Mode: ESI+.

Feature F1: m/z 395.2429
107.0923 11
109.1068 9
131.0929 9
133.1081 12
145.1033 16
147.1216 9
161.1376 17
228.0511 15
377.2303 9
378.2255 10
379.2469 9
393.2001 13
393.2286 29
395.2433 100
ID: Best ion formula, uncertain: C20H36NaO6+. A better scan would help confirm this. It comes off at 4.6 min.

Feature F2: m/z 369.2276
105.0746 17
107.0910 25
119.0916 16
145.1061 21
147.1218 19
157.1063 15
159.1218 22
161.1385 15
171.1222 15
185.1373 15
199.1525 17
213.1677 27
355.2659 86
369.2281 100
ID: Composition C18H34NaO6+; not identified further. This ion alone may not settle the call. Some main peaks are unassigned, so the spectrum may be mixed. It comes off at 4.8 min.

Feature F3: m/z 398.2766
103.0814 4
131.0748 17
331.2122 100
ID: Ion C18H40NO8+, likely [M+NH4]+ of C18H36O8; structure open. This ion alone may not settle the call. It comes off at 4.5 min.
Assigned peaks: m/z 331.2122 C17H31O6+ loss of CH9NO2

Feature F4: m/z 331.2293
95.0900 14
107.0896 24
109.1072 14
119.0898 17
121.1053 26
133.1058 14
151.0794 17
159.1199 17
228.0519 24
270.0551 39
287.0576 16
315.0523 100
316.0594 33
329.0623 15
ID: Best ion formula, uncertain: C21H31O3+. Some main peaks are unassigned, so the spectrum may be mixed. It comes off at 4.7 min.

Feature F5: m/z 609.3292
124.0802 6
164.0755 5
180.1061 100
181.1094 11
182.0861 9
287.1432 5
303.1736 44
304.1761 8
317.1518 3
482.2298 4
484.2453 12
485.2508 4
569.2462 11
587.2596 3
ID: Ion C33H45N4O7+, likely [M+H]+ of C33H44N4O7; structure open. It comes off at 4.7 min.

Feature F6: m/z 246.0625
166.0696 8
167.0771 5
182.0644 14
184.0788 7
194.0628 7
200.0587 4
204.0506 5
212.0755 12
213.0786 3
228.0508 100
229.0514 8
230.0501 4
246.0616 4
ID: Neutral losses: H2O to 228.0508, H2S to 212.0755. Tentative formulas, best first: C10H16NO2S2+, score 0.24. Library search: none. It comes off at 4.4 min.

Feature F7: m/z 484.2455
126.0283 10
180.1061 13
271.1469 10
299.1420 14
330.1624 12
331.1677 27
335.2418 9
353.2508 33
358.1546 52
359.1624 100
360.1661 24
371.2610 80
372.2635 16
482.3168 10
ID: Composition C26H34N3O6+; not identified further. Likely class: Tetrapyrroles and derivatives. A better scan would help confirm this. It comes off at 4.7 min.
Assigned peaks: m/z 271.1469 C16H19N2O2+; m/z 299.1420 C17H19N2O3+ loss of C9H15NO3; m/z 331.1677 C18H23N2O4+ loss of C8H11NO2; m/z 335.2418 C24H31O+ loss of C2H3N3O5; m/z 353.2508 C24H33O2+ loss of C2HN3O4; m/z 359.1624 C19H23N2O5+ loss of C7H11NO

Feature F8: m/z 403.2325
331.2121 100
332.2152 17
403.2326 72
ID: Ion C18H36NaO8+, likely [M+Na]+ of C18H36O8; structure open. It comes off at 4.5 min.
Structure candidates for C18H36O8 [M+Na]+, most likely first: 0.30 CC(O)COC(C)COC(C)COC(C)COC(C)COCCC(=O)O; 0.12 CCC(C)COCCOCCOCCOCCOCCOCCC(=O)O; 0.03 CC(O)COC(C)COC(C)COC(C)COC(C)COC(C)C(=O)O (in silico); 0.55 something else

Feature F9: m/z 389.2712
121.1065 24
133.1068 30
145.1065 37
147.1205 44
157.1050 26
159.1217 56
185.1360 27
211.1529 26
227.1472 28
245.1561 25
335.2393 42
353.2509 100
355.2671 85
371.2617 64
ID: Composition C24H37O4+; not identified further. A better scan would help confirm this. Some main peaks are unassigned, so the spectrum may be mixed. It comes off at 4.9 min.

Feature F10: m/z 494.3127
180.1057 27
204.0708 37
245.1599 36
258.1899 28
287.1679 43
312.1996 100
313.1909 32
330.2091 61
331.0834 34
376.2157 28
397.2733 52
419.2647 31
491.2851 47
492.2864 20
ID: Best ion formula, uncertain: C27H44NO7+. This spectrum alone may not be enough to confirm it. It comes off at 4.7 min.

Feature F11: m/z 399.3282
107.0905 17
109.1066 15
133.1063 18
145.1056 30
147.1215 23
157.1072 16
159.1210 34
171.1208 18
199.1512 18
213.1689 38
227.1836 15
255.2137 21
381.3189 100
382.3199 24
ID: Composition C27H43O2+; not identified further. A better scan would help confirm this. Some main peaks are unassigned, so the spectrum may be mixed. It comes off at 4.9 min.

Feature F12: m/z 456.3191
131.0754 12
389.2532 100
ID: Ion C21H46NO9+, likely [M+NH4]+ of C21H42O9; structure open. A better scan would help confirm this. It comes off at 4.8 min.

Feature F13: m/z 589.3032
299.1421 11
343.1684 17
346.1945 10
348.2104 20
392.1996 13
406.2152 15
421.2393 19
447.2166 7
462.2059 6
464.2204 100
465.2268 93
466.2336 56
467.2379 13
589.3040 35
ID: Ion C33H41N4O6+, likely [M+H]+ of C33H40N4O6; structure open. Likely class: Tetrapyrroles and derivatives. It comes off at 4.9 min.
Structure candidates for C33H40N4O6 [M+H]+, most likely first: 0.13 CC=C1C(=CC2=NC(=Cc3[nH]c(CC4NC(=O)C(CC)=C4C)c(C)c3CCC(=O)O)C(CCC(=O)O)=C2C)NC(=O)C1C (in silico); 0.87 something else
Assigned peaks: m/z 346.1945 C22H24N3O+; m/z 348.2104 C22H26N3O+; m/z 447.2166 C28H31O5+ loss of C5H10N4O; m/z 464.2204 C26H30N3O5+ loss of C7H11NO; m/z 465.2268 C28H33O6+ loss of C5H8N4; m/z 466.2336 C26H32N3O5+ loss of C7H9NO; m/z 589.3040 precursor

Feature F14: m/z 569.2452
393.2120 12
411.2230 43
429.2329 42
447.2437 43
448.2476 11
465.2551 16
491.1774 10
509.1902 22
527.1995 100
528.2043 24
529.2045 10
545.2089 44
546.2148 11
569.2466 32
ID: Neutral losses: C3H6 to 527.1995, C6H8O6 to 393.2120. Formula: undetermined. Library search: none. It comes off at 4.7 min.

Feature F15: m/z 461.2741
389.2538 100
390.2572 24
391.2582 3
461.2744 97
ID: Ion C21H42NaO9+, likely [M+Na]+ of C21H42O9; structure open. It comes off at 4.8 min.
Structure candidates for C21H42O9 [M+Na]+, most likely first: 0.24 CC(O)COC(C)COC(C)COC(C)COC(C)COC(C)COCCC(=O)O; 0.11 CC(O)COC(C)COC(C)COC(C)COC(C)COC(C)COC(C)C(=O)O (in silico); 0.65 something else

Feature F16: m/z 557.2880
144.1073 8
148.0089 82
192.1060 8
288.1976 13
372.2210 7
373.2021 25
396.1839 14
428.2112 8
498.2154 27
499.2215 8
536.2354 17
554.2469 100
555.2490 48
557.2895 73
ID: Best ion formula, uncertain: C25H46N2NaO8S+. This ion alone may not settle the call. It comes off at 4.7 min.

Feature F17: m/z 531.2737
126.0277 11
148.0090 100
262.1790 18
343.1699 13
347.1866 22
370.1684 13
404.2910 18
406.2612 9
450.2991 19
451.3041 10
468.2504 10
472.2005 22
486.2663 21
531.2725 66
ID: Ion C23H44N2NaO8S+, likely [M+Na]+ of C23H44N2O8S; structure open. It comes off at 4.4 min.
Structure candidates for C23H44N2O8S [M+Na]+, most likely first: 0.20 C[N+](C)(C)CC(CC(=O)[O-])OC(=O)CCCCCCCCCCCCC(=O)NCCS(=O)(=O)O (in silico); 0.80 something else
Assigned peaks: m/z 262.1790 C14H25NNaO2+; m/z 370.1684 C16H29NNaO5S+ loss of C7H15NO3; m/z 451.3041 C21H43N2O8+ loss of C2HNaS; m/z 472.2005 C20H35NNaO8S+ loss of C3H9N; m/z 531.2725 precursor

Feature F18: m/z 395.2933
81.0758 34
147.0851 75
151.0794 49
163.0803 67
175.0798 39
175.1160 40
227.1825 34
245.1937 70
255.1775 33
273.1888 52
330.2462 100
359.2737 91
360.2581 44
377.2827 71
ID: Composition C22H39N2O4+; not identified further. A better scan would help confirm this. Some main peaks are unassigned, so the spectrum may be mixed. It comes off at 5.0 min.

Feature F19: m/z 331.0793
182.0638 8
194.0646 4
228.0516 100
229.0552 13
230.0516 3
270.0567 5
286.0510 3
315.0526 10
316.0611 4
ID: Tentative formulas, best first: C13H19N2O4S2+, score 0.08. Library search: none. It comes off at 4.8 min.

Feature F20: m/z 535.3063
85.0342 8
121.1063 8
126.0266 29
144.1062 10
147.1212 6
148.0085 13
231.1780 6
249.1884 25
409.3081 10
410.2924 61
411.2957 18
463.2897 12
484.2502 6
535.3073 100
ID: Best ion formula, uncertain: C25H47N2O8S+. It comes off at 4.7 min.
Structure candidates for C25H46N2O8S [M+H]+, most likely first: 0.22 C[N+](C)(C)CC(CC(=O)[O-])OC(=O)CCCCCCCC=CCCCCCC(=O)NCCS(=O)(=O)O (in silico); 0.78 something else
Assigned peaks: m/z 147.1212 C8H19S+; m/z 148.0085 C4H6NO3S+; m/z 231.1780 C13H27OS+; m/z 463.2897 C22H43N2O6S+ loss of C3H4O2; m/z 535.3073 precursor

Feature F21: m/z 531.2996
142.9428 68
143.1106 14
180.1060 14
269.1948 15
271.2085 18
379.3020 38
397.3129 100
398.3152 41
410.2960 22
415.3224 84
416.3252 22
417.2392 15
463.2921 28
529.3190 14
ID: Best ion formula, uncertain: C27H47O8S+. It comes off at 4.7 min.

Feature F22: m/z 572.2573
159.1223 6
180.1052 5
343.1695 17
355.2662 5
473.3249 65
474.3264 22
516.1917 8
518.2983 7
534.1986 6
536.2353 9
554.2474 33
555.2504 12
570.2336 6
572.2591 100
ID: Neutral losses: H2O to 554.2474, 2 H2O to 536.2353, C4H8 to 516.1917. Formula: undetermined. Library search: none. It comes off at 4.6 min.

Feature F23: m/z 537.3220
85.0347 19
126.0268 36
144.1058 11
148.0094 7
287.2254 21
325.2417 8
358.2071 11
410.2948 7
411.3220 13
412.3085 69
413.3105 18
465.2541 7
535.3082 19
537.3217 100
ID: Ion C25H49N2O8S+, likely [M+H]+ of C25H48N2O8S; structure open. Likely class: Fatty Acyls. It comes off at 4.8 min.
Structure candidates for C25H48N2O8S [M+H]+, most likely first: 0.22 C[N+](C)(C)CC(CC(=O)[O-])OC(=O)CCCCCCCCCCCCCCC(=O)NCCS(=O)(=O)O (in silico); 0.78 something else
Assigned peaks: m/z 287.2254 C16H31O4+; m/z 358.2071 C18H32NO4S+ loss of C7H17NO4; m/z 411.3220 C23H43N2O4+ loss of C2H6O4S; m/z 412.3085 C23H42NO5+ loss of C2H7NO3S; m/z 465.2541 C22H41O8S+ loss of C3H8N2; m/z 537.3217 precursor

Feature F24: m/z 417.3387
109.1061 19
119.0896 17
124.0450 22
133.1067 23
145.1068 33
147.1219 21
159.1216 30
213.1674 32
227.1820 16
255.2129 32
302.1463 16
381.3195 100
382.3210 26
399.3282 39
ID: [M+H-2H2O]+ of C27H48O5; probably 5beta-Bufol, CC(CCCC(C)(O)CO)C1CCC2C3C(O)CC4CC(O)CCC4(C)C3CC(O)C12C or a near isomer. Some main peaks are unassigned, so the spectrum may be mixed. It comes off at 4.9 min.

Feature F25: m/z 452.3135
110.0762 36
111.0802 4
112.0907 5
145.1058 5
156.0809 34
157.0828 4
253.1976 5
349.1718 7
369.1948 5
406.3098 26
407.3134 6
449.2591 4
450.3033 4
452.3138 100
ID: Best ion formula, uncertain: C24H42N3O5+. It comes off at 4.7 min.

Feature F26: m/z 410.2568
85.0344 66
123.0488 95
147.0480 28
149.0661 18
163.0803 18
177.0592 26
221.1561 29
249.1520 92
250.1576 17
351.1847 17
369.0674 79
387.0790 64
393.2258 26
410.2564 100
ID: Best ion formula, uncertain: C22H36NO6+. Some main peaks are unassigned, so the spectrum may be mixed. It comes off at 4.3 min.

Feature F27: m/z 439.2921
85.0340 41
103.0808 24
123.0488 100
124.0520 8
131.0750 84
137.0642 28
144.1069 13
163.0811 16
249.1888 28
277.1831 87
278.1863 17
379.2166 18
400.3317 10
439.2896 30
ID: Best ion formula, uncertain: C21H43O9+. This ion alone may not settle the call. Some main peaks are unassigned, so the spectrum may be mixed. It comes off at 4.8 min.

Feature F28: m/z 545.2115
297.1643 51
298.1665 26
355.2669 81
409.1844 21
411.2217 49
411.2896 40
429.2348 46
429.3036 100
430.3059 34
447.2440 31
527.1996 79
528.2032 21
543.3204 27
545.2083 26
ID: Neutral losses: H2O to 527.1996. Formula: undetermined. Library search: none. It comes off at 4.8 min.

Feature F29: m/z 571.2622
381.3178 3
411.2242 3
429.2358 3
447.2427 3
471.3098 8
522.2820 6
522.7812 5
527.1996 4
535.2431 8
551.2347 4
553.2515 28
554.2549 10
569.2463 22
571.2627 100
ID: Neutral losses: H2O to 553.2515, 2 H2O to 535.2431. Formula: undetermined. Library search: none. It comes off at 4.9 min.

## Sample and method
Organism or sample type: Mus musculus
Mass spectrometer: impact
Study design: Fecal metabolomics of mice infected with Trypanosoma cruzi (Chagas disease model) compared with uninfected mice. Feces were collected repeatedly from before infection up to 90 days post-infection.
Sample: method: LC-MS C18 positive ESI, maXis Impact; latitude and longitude as deposited: 32.84 N, 117.26 W; treatment: Trypanosoma cruzi infection (CL+Luc); extract: 50% methanol; material: feces; health: Chagas disease (infected); time: day 35 post-infection; infection phase: post
MassIVE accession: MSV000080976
